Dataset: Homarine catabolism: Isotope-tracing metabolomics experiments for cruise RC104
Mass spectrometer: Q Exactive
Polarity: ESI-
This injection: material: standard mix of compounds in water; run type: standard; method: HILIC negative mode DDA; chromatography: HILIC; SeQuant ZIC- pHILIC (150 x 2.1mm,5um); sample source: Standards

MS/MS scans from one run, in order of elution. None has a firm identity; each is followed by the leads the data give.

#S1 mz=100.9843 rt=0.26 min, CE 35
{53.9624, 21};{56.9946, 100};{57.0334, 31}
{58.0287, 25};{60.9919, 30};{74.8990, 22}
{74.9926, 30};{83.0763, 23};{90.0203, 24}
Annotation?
Mass differences fit CO2 to 56.9946. No confident formula. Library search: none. The spectrum may be mixed.

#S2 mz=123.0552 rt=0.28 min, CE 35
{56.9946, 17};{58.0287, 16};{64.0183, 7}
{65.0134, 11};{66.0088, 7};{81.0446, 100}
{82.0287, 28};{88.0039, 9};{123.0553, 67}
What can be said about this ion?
Mass differences fit C2H2O to 81.0446. Fragments with one fitting formula: 82.0287 C4H4NO-, 81.0446 C4H5N2-, 64.0183 C4H2N-. No confident formula. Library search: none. The spectrum may be mixed.

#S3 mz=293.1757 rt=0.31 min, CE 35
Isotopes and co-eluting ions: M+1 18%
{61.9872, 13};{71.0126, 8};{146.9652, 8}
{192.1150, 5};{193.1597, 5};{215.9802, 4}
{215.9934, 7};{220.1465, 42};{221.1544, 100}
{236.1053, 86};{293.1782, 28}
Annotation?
The ion is C17H25O4-. This scan alone may not settle the call.

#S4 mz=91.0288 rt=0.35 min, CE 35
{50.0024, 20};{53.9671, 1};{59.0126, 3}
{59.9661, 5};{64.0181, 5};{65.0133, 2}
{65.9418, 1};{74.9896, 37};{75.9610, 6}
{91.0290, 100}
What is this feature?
Fragments with one fitting formula: 64.0181 C4H2N-. No confident formula. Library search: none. The spectrum may be mixed.

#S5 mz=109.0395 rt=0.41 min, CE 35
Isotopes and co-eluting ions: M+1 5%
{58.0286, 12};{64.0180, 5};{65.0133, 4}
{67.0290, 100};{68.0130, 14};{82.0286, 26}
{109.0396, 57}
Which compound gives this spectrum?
Mass differences fit HCN to 82.0286, C2H2O to 67.0290. Fragments with one fitting formula: 82.0286 C4H4NO-, 68.0130 C3H2NO-, 67.0290 C3H3N2-. No confident formula. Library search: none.

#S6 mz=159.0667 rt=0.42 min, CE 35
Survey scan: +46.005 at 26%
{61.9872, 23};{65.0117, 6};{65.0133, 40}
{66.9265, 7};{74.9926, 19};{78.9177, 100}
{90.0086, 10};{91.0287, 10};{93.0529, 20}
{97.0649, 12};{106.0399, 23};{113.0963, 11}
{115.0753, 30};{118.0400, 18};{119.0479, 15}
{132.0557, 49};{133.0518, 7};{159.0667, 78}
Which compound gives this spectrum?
Mass differences fit HCN to 132.0557. Assigned ions: 132.0557 C7H6N3-, 118.0400 C6H4N3-, 106.0399 C5H4N3-, 91.0287 C5H3N2-, 90.0086 C4N3-, 65.0133 C3HN2-. The ion is C8H7N4-.

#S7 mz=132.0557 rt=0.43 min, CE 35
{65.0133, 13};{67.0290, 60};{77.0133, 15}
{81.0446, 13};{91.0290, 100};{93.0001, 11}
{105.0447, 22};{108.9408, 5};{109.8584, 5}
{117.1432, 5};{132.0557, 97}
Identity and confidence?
Mass differences fit HCN to 105.0447. Fragments with one fitting formula: 105.0447 C6H5N2-, 91.0290 C5H3N2-. No confident formula. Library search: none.

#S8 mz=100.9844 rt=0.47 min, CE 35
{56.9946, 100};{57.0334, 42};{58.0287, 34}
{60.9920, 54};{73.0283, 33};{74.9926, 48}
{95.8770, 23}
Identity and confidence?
Mass differences fit CO2 to 56.9946. No confident formula. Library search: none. The spectrum may be mixed.

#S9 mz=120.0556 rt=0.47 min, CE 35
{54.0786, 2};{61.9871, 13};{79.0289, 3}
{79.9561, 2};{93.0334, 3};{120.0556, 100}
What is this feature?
Fragments with one fitting formula: 93.0334 C6H5O-, 79.0289 C4H3N2-. Often a marker: 93.0334 (phenolate); isomers are possible. No confident formula. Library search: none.

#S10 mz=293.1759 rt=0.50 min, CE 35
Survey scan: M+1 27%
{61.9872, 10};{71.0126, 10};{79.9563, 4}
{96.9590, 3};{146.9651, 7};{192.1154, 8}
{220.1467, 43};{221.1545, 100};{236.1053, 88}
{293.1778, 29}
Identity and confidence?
The ion is C17H25O4-. This scan alone may not settle the call.

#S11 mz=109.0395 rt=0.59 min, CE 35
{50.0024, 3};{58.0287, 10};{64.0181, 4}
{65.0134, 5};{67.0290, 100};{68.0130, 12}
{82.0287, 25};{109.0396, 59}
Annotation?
Mass differences fit HCN to 82.0287, C2H2O to 67.0290. Fragments with one fitting formula: 82.0287 C4H4NO-, 68.0130 C3H2NO-, 67.0290 C3H3N2-. No confident formula. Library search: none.

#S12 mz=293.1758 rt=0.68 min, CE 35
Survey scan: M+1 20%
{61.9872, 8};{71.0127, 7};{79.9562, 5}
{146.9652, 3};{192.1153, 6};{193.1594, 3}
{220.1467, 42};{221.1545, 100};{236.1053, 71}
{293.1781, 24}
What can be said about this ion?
The ion is C17H25O4-. This scan alone may not settle the call.

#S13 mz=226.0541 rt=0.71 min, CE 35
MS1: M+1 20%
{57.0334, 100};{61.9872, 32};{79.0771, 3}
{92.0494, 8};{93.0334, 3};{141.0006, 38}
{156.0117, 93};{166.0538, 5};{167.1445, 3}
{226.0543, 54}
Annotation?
Fragments with one fitting formula: 92.0494 C6H6N-, 57.0334 C3H5O-. No confident formula. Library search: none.

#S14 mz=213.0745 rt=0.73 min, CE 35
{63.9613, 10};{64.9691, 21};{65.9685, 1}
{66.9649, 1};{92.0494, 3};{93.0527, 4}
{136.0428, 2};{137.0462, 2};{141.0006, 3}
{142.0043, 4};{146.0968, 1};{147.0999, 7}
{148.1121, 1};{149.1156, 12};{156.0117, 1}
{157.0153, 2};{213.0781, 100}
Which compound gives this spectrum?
Fragments with one fitting formula: 92.0494 C6H6N-. No confident formula. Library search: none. The spectrum may be mixed.

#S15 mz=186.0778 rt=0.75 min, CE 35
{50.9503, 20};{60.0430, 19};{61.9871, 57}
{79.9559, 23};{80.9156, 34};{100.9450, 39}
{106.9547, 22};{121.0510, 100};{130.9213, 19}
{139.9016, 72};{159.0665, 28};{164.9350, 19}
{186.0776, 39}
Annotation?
The ion is C9H8N5-. This scan alone may not settle the call. Much of the strong signal is not assigned to this ion.

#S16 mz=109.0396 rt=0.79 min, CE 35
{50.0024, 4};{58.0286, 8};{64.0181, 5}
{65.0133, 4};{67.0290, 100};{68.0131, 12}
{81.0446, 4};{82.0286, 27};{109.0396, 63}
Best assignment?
Mass differences fit HCN to 82.0286, C2H2O to 67.0290. Fragments with one fitting formula: 82.0286 C4H4NO-, 68.0131 C3H2NO-, 67.0290 C3H3N2-, 64.0181 C4H2N-. No confident formula. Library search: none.

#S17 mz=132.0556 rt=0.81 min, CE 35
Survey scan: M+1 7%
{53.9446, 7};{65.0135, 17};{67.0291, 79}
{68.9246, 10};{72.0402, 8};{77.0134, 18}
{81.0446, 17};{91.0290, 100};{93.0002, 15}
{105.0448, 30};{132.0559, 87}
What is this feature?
Mass differences fit HCN to 105.0448. Fragments with one fitting formula: 105.0448 C6H5N2-, 91.0290 C5H3N2-. No confident formula. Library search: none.

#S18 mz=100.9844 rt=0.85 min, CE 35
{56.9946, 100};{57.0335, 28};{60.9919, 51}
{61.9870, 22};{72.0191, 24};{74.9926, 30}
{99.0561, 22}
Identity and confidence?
Mass differences fit CO2 to 56.9946. No confident formula. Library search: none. The spectrum may be mixed.

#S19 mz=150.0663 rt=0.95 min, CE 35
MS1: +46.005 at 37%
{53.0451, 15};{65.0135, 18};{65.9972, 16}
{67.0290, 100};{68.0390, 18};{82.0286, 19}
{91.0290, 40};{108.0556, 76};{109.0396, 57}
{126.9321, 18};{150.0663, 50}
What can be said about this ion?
Mass differences fit C2H2O to 108.0556. Fragments with one fitting formula: 109.0396 C5H5N2O-, 108.0556 C5H6N3-, 91.0290 C5H3N2-, 82.0286 C4H4NO-, 67.0290 C3H3N2-. No confident formula. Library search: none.

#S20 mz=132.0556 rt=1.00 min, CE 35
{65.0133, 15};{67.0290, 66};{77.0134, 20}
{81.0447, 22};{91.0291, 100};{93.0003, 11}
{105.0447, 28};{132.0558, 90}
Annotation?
Mass differences fit HCN to 105.0447. Fragments with one fitting formula: 105.0447 C6H5N2-, 91.0291 C5H3N2-. No confident formula. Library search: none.

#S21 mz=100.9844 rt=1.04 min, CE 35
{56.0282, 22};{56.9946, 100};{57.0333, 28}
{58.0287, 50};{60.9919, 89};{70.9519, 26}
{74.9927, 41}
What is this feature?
Mass differences fit CO2 to 56.9946. No confident formula. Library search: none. The spectrum may be mixed.

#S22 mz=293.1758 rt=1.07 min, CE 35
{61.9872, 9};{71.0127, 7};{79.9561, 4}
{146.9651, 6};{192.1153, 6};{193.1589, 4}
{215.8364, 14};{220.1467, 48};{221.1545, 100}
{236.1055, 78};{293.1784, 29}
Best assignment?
The ion is C17H25O4-. This scan alone may not settle the call.

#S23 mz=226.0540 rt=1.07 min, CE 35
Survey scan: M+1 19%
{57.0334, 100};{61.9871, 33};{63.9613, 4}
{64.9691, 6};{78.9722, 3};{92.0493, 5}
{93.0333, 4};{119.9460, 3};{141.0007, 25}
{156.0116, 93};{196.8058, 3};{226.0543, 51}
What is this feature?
Fragments with one fitting formula: 92.0493 C6H6N-, 57.0334 C3H5O-. No confident formula. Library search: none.

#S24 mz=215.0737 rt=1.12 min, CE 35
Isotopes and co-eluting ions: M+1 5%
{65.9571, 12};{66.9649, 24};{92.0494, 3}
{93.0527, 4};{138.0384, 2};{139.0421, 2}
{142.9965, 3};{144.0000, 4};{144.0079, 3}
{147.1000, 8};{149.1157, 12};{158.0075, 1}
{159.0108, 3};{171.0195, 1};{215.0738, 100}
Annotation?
No confident formula. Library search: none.

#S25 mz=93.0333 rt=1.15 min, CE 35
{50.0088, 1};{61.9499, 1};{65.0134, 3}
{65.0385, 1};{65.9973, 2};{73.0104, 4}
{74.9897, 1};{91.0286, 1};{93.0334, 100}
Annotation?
Mass differences fit CO to 65.0385. Fragments with one fitting formula: 65.0385 C5H5-. No confident formula. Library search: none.
